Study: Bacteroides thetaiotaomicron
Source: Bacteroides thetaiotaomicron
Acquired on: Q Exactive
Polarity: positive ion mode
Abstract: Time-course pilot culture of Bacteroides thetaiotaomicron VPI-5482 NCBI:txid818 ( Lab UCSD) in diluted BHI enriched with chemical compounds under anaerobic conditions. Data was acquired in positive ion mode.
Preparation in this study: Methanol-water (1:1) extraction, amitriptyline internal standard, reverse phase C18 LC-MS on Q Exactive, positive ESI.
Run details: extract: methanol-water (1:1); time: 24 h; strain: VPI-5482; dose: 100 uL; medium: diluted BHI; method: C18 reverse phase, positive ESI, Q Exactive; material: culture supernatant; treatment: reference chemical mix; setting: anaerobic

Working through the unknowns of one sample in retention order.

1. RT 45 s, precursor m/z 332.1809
86.097 999 C5H12N+
132.102 470 C6H14NO2+
185.165 185 C10H21N2O+ (C4H5NO5 lost)
72.081 171 C4H10N+
201.087 149 C8H13N2O4+ (C6H13NO2 lost)
157.134 131 C8H17N2O+ (C6H9NO5 lost)
215.140 101 C10H19N2O3+ (C4H7NO3 lost)
173.092 97 C7H13N2O3+ (C7H13NO3 lost)
102.055 84 C4H8NO2+
243.134 76 C11H19N2O4+ (C3H7NO2 lost)
155.082 65 C7H11N2O2+ (C7H15NO4 lost)
213.160 65 C11H21N2O2+ (C3H5NO4 lost)
70.066 63 C4H8N+
84.045 56 C4H6NO+
199.181 54 C11H23N2O+ (C3H3NO5 lost)
90.055 50 C3H8NO2+
84.081 47 C5H10N+
148.061 43 C5H10NO4+ (C9H16N2O2 lost)
129.102 43 C6H13N2O+
197.129 40
314.083 35
171.150 35
185.129 32
120.081 27
130.050 24
219.099 22
Which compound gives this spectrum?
Tentatively Ala-Glu-Ile, CCC(C)C(NC(=O)C(CCC(=O)O)NC(=O)C(C)N)C(=O)O or a related isomer (C14H25N3O6, [M+H]+). Confidence 0.51.
Ranked candidates for C14H25N3O6 [M+H]+: Glu-Ala-Ile, CCC(C)C(NC(=O)C(C)NC(=O)C(N)CCC(=O)O)C(=O)O 0.06 | Ala-Glu-Ile, CCC(C)C(NC(=O)C(CCC(=O)O)NC(=O)C(C)N)C(=O)O 0.05 | other 0.89

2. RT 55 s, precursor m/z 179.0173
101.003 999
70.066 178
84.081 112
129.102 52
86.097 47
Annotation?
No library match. No formula scored well.

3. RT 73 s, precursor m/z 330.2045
70.066 999 C4H8N+
217.119 463 C9H17N2O4+ (C6H11NO lost)
116.071 369 C5H10NO2+
86.097 241 C5H12N+
199.108 169 C9H15N2O3+ (C6H13NO2 lost)
171.113 158 C8H15N2O2+ (C7H13NO3 lost)
330.203 142 C15H28N3O5+ precursor
187.127 115
72.081 106 C4H10N+
186.124 93 C8H16N3O2+ (C7H12O3 lost)
233.150 87 C10H21N2O4+ (C5H7NO lost)
187.144 77 C9H19N2O2+ (C6H9NO3 lost)
183.149 74 C10H19N2O+ (C5H9NO4 lost)
74.060 73 C3H8NO+
211.144 67 C11H19N2O2+ (C4H9NO3 lost)
187.108 49 C8H15N2O3+ (C7H13NO2 lost)
215.140 42 C10H19N2O3+ (C5H9NO2 lost)
117.074 36
120.066 33
127.087 32
120.081 30
215.122 29
73.084 26
312.191 26
142.123 24
132.102 24
243.134 23
84.081 22
Which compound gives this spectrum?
Ion C15H28N3O5+, likely [M+H]+ of C15H27N3O5; structure open. Class: Carboxylic acids and derivatives. Confidence 0.95.
Ranked candidates for C15H27N3O5 [M+H]+: Thr-Ile-Pro, CCC(C)C(NC(=O)C(N)C(C)O)C(=O)N1CCCC1C(=O)O 0.18 | Thr-Pro-Ile, CCC(C)C(NC(=O)C1CCCN1C(=O)C(N)C(C)O)C(=O)O 0.04 | other 0.78

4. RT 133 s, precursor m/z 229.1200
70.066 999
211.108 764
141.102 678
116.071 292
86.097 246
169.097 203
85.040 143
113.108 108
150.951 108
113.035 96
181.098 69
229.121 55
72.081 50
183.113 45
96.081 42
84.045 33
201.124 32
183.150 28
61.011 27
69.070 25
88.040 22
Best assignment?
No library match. No formula scored well. Small ions: 169.097 C8H13N2O2+, 141.102 C7H13N2O+, 116.071 C5H10NO2+, 113.108 C6H13N2+, 113.035 C4H5N2O2+, 86.097 C5H12N+, 85.040 C3H5N2O+, 72.081 C4H10N+, 70.066 C4H8N+.

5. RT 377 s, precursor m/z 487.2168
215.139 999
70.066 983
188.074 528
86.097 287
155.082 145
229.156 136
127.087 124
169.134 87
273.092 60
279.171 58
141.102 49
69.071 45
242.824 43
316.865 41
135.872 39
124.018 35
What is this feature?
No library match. No formula scored well. Small ions: 169.134 C9H17N2O+, 155.082 C7H11N2O2+, 127.087 C6H11N2O+, 86.097 C5H12N+, 70.066 C4H8N+.

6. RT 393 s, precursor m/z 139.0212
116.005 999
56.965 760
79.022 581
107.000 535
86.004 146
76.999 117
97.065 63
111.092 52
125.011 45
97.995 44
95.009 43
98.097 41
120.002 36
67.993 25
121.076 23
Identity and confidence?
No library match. No formula scored well.
